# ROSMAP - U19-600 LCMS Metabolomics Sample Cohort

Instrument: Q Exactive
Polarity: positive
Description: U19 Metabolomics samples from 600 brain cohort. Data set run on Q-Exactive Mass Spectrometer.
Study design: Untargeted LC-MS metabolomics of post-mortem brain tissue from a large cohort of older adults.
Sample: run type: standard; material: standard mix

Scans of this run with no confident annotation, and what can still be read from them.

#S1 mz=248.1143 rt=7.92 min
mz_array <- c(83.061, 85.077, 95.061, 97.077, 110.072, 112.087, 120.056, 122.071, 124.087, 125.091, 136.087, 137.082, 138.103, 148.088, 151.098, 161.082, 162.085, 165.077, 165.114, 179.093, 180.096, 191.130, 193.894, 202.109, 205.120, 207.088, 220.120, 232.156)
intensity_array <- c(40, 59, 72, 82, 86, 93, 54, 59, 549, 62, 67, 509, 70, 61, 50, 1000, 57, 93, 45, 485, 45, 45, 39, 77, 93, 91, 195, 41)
ion <- c(NA, "C4H9N2+", "C5H7N2+", "C5H9N2+", "C5H8N3+", "C5H10N3+", "C6H6N3+", "C6H8N3+", "C6H10N3+", NA, "C7H10N3+", "C6H9N4+", "C7H12N3+", "C8H10N3+", "C7H11N4+ (C4H3NO2 lost)", "C8H9N4+ (C3H5NO2 lost)", NA, "C7H9N4O+ (C4H5NO lost)", "C8H13N4+ (C3HNO2 lost)", "C8H11N4O+ (C3H3NO lost)", NA, NA, NA, "C10H12N5+ (CH2O2 lost)", NA, "C9H11N4O2+ (C2H3N lost)", "C10H14N5O+ (CO lost)", NA)
Best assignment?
Ion formula probably C11H14N5O2+.

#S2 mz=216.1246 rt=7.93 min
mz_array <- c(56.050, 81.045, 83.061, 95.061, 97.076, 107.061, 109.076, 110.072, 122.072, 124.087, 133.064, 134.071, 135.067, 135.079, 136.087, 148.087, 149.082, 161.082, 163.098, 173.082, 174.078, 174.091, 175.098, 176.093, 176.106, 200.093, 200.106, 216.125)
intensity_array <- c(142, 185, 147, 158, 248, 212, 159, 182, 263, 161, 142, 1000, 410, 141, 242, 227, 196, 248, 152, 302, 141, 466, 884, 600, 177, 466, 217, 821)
ion <- c("C3H6N+", "C4H5N2+", "C4H7N2+", "C5H7N2+", "C5H9N2+", "C6H7N2+", "C6H9N2+", "C5H8N3+", "C6H8N3+ (C5H6N2 lost)", "C6H10N3+ (C5H4N2 lost)", "C7H7N3+•", "C7H8N3+ (C4H6N2 lost)", "C6H7N4+ (C5H7N lost)", "C7H9N3+•", "C7H10N3+ (C4H4N2 lost)", "C8H10N3+ (C3H4N2 lost)", "C7H9N4+ (C4H5N lost)", "C8H9N4+ (C3H5N lost)", "C8H11N4+ (C3H3N lost)", "C9H9N4+ (C2H5N lost)", "C8H8N5+ (C3H6 lost)", "C9H10N4+•", "C9H11N4+ (C2H3N lost)", "C8H10N5+ (C3H4 lost)", "C9H12N4+•", "C10H10N5+ (CH4 lost)", "C11H12N4+•", "C11H14N5+ precursor")
What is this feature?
Ion formula C11H14N5+; adduct and structure open. A better scan would help confirm this.

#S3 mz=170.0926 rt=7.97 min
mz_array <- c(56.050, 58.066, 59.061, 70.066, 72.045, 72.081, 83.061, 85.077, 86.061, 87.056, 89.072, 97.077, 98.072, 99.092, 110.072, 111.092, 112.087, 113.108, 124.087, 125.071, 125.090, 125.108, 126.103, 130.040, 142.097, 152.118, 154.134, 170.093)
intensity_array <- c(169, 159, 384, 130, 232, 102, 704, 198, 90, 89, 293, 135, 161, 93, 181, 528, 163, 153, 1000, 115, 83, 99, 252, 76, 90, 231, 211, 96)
ion <- c("C3H6N+", "C3H8N+", "C2H7N2+", "C4H8N+", "C3H6NO+ (C4H6N2O lost)", "C4H10N+ (C3H2N2O2 lost)", "C4H7N2+ (C3H5NO2 lost)", "C4H9N2+ (C3H3NO2 lost)", "C4H8NO+ (C3H4N2O lost)", "C3H7N2O+ (C4H5NO lost)", "C3H9N2O+ (C4H3NO lost)", "C5H9N2+ (C2H3NO2 lost)", "C4H8N3+ (C3H4O2 lost)", "C5H11N2+ (C2HNO2 lost)", "C5H8N3+ (C2H4O2 lost)", "C6H11N2+ (CHNO2 lost)", "C5H10N3+ (C2H2O2 lost)", NA, "C6H10N3+ (CH2O2 lost)", "C6H9N2O+ (CH3NO lost)", NA, NA, "C6H12N3+ (CO2 lost)", NA, "C6H12N3O+ (CO lost)", NA, NA, "C7H12N3O2+ precursor")
Annotation?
Ion C7H12N3O2+, likely [M+H]+ of C7H11N3O2; structure open.
Structure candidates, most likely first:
- 1-Methyl-L-histidine, Cn1cnc(CC(N)C(=O)O)c1 as [M+H]+: 0.06
- 3-methylhistidine, C[n+]1c[nH]cc1CC(N)C(=O)O as [M+H]+: 0.06
- 2-(1H-imidazol-5-ylmethylamino)propanoic acid, CC(NCc1cnc[nH]1)C(=O)O as [M+H]+: 0.04
- none of these: 0.84

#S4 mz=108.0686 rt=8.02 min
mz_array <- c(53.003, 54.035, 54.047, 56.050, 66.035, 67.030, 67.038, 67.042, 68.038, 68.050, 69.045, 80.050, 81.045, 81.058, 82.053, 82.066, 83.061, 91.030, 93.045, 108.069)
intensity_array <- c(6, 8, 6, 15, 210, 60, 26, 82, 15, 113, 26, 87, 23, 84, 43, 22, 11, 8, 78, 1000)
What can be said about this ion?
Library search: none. No formula scored well. Precursor loses HCN to 81.058. Low-mass fragments fit 93.045 C5H5N2+, 81.045 C4H5N2+, 80.050 C5H6N+.

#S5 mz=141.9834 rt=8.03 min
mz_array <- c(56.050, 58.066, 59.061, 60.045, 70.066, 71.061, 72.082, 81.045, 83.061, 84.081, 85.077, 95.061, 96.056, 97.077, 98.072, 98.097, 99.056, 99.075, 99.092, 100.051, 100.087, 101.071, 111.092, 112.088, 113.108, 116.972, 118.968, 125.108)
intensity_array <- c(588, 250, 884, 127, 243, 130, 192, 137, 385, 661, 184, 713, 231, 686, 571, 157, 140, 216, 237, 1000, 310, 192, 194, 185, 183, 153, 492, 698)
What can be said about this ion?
Reads as inorganic or metal-containing ion. A better scan would help confirm this.

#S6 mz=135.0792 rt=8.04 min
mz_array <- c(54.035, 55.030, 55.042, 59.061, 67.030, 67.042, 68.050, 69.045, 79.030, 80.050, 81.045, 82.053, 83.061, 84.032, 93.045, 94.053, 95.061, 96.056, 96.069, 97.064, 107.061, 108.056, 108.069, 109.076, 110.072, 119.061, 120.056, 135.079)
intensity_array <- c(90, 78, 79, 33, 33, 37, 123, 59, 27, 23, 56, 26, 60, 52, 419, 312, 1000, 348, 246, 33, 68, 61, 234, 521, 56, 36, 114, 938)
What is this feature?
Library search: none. No formula scored well. Precursor loses HCN to 108.069. Low-mass fragments fit 120.056 C6H6N3+, 108.056 C5H6N3+, 107.061 C6H7N2+, 96.056 C4H6N3+, 95.061 C5H7N2+, 93.045 C5H5N2+, 83.061 C4H7N2+, 81.045 C4H5N2+.

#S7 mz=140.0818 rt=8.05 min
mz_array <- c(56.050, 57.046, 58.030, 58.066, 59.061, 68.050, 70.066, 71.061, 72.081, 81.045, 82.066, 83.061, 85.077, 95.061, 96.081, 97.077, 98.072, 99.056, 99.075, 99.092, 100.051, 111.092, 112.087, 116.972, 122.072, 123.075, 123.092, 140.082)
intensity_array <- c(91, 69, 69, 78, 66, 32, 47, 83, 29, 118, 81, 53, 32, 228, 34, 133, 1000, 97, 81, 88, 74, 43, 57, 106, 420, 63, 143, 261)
ion <- c("C3H6N+ (C3H4N2O lost)", "C2H5N2+ (C4H5NO lost)", "C2H4NO+ (C4H6N2 lost)", "C3H8N+ (C3H2N2O lost)", "C2H7N2+ (C4H3NO lost)", NA, "C4H8N+ (C2H2N2O lost)", "C3H7N2+ (C3H3NO lost)", NA, "C4H5N2+ (C2H5NO lost)", "C5H8N+ (CH2N2O lost)", "C4H7N2+ (C2H3NO lost)", NA, "C5H7N2+ (CH3NO lost)", NA, "C5H9N2+ (HNCO lost)", "C4H8N3+ (C2H2O lost)", "C4H7N2O+ (C2H3N lost)", NA, NA, "C3H6N3O+ (C3H4 lost)", NA, "C5H10N3+ (CO lost)", NA, "C6H8N3+ (H2O lost)", NA, NA, "C6H10N3O+ precursor")
Identity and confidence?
Ion C6H10N3O+, likely [M+H]+ of C6H9N3O; structure open.

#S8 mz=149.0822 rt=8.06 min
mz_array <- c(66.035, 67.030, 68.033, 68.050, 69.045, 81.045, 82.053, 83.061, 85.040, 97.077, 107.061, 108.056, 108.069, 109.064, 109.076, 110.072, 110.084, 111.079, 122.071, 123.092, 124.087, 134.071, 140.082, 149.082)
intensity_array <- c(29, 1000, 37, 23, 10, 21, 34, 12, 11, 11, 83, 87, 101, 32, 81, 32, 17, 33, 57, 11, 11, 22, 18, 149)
ion <- c(NA, "C3H3N2+ (C4H6N2 lost)", NA, NA, NA, NA, NA, NA, NA, NA, "C6H7N2+ (CH2N2 lost)", "C5H6N3+ (C2H3N lost)", "C6H8N2+•", NA, "C6H9N2+ (CN2 lost)", NA, NA, NA, "C6H8N3+ (HCN lost)", NA, NA, NA, NA, "C7H9N4+ precursor")
Best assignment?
Ion C7H9N4+, likely [M+H]+ of C7H8N4; structure open.
Structure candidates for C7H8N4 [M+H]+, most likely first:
- (2,6-dimethylpyrimidin-4-yl)cyanamide, Cc1cc(NC#N)nc(C)n1: 0.23
- (4,6-Dimethylpyrimidin-2-yl)cyanamide, Cc1cc(C)nc(NC#N)n1: 0.14
- 5,7-dimethyl-[1,2,4]triazolo[1,5-a]pyrimidine, Cc1cc(C)n2ncnc2n1: 0.10
- none of these: 0.53

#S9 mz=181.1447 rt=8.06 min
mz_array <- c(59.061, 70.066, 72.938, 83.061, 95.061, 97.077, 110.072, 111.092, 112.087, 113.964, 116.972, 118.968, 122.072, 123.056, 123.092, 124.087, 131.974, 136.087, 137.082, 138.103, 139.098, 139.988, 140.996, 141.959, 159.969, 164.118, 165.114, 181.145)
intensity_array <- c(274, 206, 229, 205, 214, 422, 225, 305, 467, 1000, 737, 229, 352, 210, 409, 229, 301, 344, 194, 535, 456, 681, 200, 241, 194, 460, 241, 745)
ion <- c("C2H7N2+", "C4H8N+", NA, "C4H7N2+ (C5H10N2 lost)", "C5H7N2+ (C4H10N2 lost)", "C5H9N2+ (C4H8N2 lost)", "C5H8N3+ (C4H9N lost)", "C6H11N2+ (C3H6N2 lost)", "C5H10N3+ (C4H7N lost)", NA, NA, NA, "C6H8N3+ (C3H9N lost)", NA, "C7H11N2+ (C2H6N2 lost)", "C6H10N3+ (C3H7N lost)", NA, "C7H10N3+ (C2H7N lost)", "C6H9N4+ (C3H8 lost)", "C7H12N3+ (C2H5N lost)", "C6H11N4+ (C3H6 lost)", NA, NA, NA, NA, "C9H14N3+ (NH3 lost)", "C8H13N4+ (CH4 lost)", "C9H17N4+ precursor")
Annotation?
Ion formula C9H17N4+; adduct and structure open. Another ion of the same compound would help confirm this.

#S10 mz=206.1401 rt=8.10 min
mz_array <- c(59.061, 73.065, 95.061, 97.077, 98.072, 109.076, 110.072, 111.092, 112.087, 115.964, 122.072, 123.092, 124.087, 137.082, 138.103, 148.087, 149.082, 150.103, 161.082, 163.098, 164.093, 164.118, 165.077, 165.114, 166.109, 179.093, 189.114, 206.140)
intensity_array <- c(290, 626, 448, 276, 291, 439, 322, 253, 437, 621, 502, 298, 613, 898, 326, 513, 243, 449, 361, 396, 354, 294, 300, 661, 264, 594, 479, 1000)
ion <- c("C2H7N2+", NA, "C5H7N2+", "C5H9N2+", "C4H8N3+", "C6H9N2+ (C4H7N3 lost)", "C5H8N3+ (C5H8N2 lost)", "C6H11N2+ (C4H5N3 lost)", "C5H10N3+ (C5H6N2 lost)", NA, "C6H8N3+ (C4H8N2 lost)", "C7H11N2+ (C3H5N3 lost)", "C6H10N3+ (C4H6N2 lost)", "C6H9N4+ (C4H7N lost)", "C7H12N3+ (C3H4N2 lost)", "C8H10N3+ (C2H6N2 lost)", "C7H9N4+ (C3H7N lost)", "C8H12N3+ (C2H4N2 lost)", "C8H9N4+ (C2H7N lost)", "C8H11N4+ (C2H5N lost)", "C7H10N5+ (C3H6 lost)", "C9H14N3+ (CH2N2 lost)", NA, "C8H13N4+ (C2H3N lost)", "C7H12N5+ (C3H4 lost)", NA, "C10H13N4+ (NH3 lost)", "C10H16N5+ precursor")
Annotation?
Ion formula probably C10H16N5+.

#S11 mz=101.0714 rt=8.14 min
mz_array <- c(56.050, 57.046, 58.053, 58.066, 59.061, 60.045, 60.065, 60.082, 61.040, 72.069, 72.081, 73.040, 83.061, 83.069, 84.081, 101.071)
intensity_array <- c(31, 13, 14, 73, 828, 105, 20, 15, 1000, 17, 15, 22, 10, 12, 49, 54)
ion <- c(NA, NA, NA, "C3H8N+ (HNCO lost)", "C2H7N2+ (C2H2O lost)", "C2H6NO+ (C2H3N lost)", NA, NA, NA, NA, NA, NA, NA, NA, NA, "C4H9N2O+ precursor")
Which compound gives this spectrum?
Ion formula probably C4H9N2O+.

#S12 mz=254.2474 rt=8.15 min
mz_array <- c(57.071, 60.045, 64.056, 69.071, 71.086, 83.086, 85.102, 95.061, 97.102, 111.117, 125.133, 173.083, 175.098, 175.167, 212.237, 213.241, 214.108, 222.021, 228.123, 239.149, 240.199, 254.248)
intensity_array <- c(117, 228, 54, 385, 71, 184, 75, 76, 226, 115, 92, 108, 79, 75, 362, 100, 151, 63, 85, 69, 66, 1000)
ion <- c("C4H9+", "C2H6NO+", NA, "C5H9+", "C5H11+", "C6H11+", "C6H13+", NA, "C7H13+", "C8H15+", "C9H17+", NA, NA, NA, "C14H30N+ (C2H2O lost)", NA, NA, NA, NA, NA, NA, "C16H32NO+ precursor")
What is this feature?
Ion C16H32NO+, likely [M+H]+ of C16H31NO; structure open.

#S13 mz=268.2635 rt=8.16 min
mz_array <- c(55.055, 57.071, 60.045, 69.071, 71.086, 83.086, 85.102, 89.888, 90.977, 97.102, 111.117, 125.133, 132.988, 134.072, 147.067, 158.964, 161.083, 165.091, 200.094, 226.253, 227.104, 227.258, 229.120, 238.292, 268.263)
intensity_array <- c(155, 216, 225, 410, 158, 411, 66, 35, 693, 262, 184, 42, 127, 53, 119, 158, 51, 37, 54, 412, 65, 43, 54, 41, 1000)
ion <- c("C4H7+", "C4H9+", "C2H6NO+", "C5H9+", "C5H11+", "C6H11+", "C6H13+", NA, NA, "C7H13+", "C8H15+", "C9H17+", NA, NA, NA, NA, NA, NA, NA, "C15H32N+ (C2H2O lost)", NA, NA, NA, NA, "C17H34NO+ precursor")
Annotation?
Ion formula probably C17H34NO+.
Structure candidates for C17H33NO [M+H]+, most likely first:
- N-[(E)-pentadec-2-enyl]acetamide, CCCCCCCCCCCCC=CCNC(C)=O: 0.28
- none of these: 0.72

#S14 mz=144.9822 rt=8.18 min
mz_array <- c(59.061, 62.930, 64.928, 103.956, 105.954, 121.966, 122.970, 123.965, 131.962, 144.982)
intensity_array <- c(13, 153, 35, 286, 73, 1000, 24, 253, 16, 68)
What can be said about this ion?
Reads as inorganic or metal-containing ion.

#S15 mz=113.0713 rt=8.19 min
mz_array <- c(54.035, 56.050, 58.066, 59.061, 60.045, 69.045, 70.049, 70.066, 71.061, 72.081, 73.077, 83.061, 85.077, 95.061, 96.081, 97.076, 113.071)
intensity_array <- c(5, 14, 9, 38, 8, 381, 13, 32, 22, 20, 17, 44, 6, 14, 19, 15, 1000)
ion <- c(NA, NA, NA, "C2H7N2+ (C3H2O lost)", NA, "C3H5N2+ (C2H4O lost)", NA, "C4H8N+ (HNCO lost)", "C3H7N2+ (C2H2O lost)", NA, NA, "C4H7N2+ (CH2O lost)", NA, NA, NA, NA, "C5H9N2O+ precursor")
Identity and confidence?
Ion C5H9N2O+, likely [M+H]+ of C5H8N2O; structure open.
Structure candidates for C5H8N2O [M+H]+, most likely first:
- OCCn1ccnc1: 0.28
- none of these: 0.72

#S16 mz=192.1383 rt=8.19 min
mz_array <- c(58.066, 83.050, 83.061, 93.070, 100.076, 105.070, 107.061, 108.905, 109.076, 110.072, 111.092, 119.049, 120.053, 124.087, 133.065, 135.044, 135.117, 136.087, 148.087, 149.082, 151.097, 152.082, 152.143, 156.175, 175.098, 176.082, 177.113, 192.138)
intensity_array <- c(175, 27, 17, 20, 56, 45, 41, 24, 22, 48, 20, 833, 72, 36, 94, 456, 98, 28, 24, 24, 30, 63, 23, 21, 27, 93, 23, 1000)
ion <- c("C3H8N+", NA, NA, NA, "C5H10NO+ (C7H8 lost)", "C8H9+ (C4H9NO lost)", NA, NA, NA, NA, NA, "C8H7O+ (C4H11N lost)", NA, NA, "C9H9O+ (C3H9N lost)", NA, "C10H15+ (C2H3NO lost)", NA, NA, NA, NA, NA, NA, NA, NA, NA, NA, "C12H18NO+ precursor")
What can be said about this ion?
Likely DEET, CCN(CC)C(=O)c1cccc(C)c1 (C12H17NO, [M+H]+).
Structure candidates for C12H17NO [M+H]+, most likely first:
- DEET, CCN(CC)C(=O)c1cccc(C)c1: 0.86
- N,N-diethyl-4-methylbenzamide, CCN(CC)C(=O)c1ccc(C)cc1: 0.03
- none of these: 0.11

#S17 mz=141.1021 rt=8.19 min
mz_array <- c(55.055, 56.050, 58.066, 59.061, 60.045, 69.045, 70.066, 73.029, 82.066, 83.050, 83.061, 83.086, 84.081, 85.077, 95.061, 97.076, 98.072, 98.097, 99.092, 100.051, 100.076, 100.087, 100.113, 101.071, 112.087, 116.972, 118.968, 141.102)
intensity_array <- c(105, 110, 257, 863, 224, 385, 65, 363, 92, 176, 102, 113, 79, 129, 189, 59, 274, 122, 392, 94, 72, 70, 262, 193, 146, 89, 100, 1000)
ion <- c("C4H7+ (C3H6N2O lost)", "C3H6N+ (C4H7NO lost)", "C3H8N+ (C4H5NO lost)", "C2H7N2+ (C5H6O lost)", "C2H6NO+ (C5H7N lost)", "C3H5N2+ (C4H8O lost)", "C4H8N+ (C3H5NO lost)", NA, "C5H8N+ (C2H5NO lost)", "C5H7O+ (C2H6N2 lost)", "C4H7N2+ (C3H6O lost)", "C6H11+ (CH2N2O lost)", "C5H10N+ (C2H3NO lost)", "C4H9N2+ (C3H4O lost)", "C5H7N2+ (C2H6O lost)", "C5H9N2+ (C2H4O lost)", NA, "C6H12N+ (HNCO lost)", "C5H11N2+ (C2H2O lost)", NA, "C5H10NO+ (C2H3N lost)", NA, NA, "C4H9N2O+ (C3H4 lost)", NA, NA, NA, "C7H13N2O+ precursor")
Identity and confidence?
Ion C7H13N2O+, likely [M+H]+ of C7H12N2O; structure open.

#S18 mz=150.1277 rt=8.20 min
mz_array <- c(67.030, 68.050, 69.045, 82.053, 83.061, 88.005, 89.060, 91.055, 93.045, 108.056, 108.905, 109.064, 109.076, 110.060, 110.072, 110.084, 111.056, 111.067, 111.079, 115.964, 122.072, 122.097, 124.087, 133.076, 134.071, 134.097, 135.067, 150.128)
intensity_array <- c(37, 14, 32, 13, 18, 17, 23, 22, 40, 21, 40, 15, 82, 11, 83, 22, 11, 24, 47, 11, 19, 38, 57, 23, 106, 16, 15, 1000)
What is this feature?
Ion formula probably C10H16N+. This spectrum alone may not be enough to confirm it.

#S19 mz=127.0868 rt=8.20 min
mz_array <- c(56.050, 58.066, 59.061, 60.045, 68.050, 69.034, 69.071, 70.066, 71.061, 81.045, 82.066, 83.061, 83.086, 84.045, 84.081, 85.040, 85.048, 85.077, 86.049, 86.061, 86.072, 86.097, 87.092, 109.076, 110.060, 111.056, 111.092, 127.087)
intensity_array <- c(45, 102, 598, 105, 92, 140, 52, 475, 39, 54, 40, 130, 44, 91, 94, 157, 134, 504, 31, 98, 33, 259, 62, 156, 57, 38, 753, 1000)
ion <- c("C3H6N+ (C3H5NO lost)", "C3H8N+ (C3H3NO lost)", "C2H7N2+ (C4H4O lost)", "C2H6NO+ (C4H5N lost)", "C4H6N+ (C2H5NO lost)", "C4H5O+ (C2H6N2 lost)", "C5H9+ (CH2N2O lost)", "C4H8N+ (C2H3NO lost)", "C3H7N2+ (C3H4O lost)", "C4H5N2+ (C2H6O lost)", "C5H8N+ (CH3NO lost)", "C4H7N2+ (C2H4O lost)", NA, "C4H6NO+ (C2H5N lost)", "C5H10N+ (HNCO lost)", "C3H5N2O+ (C3H6 lost)", NA, "C4H9N2+ (C2H2O lost)", NA, "C4H8NO+ (C2H3N lost)", NA, NA, NA, "C6H9N2+ (H2O lost)", "C6H8NO+ (NH3 lost)", "C5H7N2O+ (CH4 lost)", NA, "C6H11N2O+ precursor")
Identity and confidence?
Ion C6H11N2O+, likely [M+H]+ of C6H10N2O; structure open.
